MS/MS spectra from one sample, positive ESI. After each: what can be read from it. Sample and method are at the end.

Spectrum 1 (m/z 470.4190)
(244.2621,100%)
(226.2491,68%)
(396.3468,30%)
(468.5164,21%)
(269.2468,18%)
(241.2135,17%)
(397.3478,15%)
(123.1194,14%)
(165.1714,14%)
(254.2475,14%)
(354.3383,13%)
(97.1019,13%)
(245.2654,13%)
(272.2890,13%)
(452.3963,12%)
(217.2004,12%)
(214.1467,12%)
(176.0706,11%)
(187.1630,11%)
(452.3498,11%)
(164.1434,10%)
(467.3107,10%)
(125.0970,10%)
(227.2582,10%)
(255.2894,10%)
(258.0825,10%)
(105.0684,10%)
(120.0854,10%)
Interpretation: Best ion formula, uncertain: C28H56NO4+. Much of the strong signal is not assigned to this ion. Elutes at 8.9 min.

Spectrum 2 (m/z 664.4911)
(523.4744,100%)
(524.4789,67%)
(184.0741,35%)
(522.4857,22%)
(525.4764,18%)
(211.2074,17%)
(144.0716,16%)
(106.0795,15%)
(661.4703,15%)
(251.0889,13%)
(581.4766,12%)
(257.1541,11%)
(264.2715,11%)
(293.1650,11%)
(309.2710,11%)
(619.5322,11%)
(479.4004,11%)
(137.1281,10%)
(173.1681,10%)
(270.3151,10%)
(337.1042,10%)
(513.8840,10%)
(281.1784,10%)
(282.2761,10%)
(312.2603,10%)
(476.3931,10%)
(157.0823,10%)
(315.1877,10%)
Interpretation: Best ion formula, uncertain: C35H71NO8P+. This scan alone may not settle the call. Elutes at 9.0 min.

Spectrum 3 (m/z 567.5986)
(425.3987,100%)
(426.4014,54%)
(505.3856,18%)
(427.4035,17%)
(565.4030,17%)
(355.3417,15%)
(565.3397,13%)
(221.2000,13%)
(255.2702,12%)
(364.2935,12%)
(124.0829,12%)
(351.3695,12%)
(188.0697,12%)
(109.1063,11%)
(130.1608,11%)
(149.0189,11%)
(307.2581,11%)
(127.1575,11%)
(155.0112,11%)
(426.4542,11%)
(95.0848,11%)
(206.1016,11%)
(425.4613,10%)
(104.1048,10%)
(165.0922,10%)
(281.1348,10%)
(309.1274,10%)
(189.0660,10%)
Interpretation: Small ions: 95.0848 C7H11+. Elutes at 9.2 min.

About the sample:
Source: Homo sapiens
Mass spectrometer: maXis
Dose: pH 7.5
Material: cystic fibrosis sputum
Treatment: culture in medium at set pH
Clinical group: cystic fibrosis
Dataset: WinCF pH Experiment Dec 2015
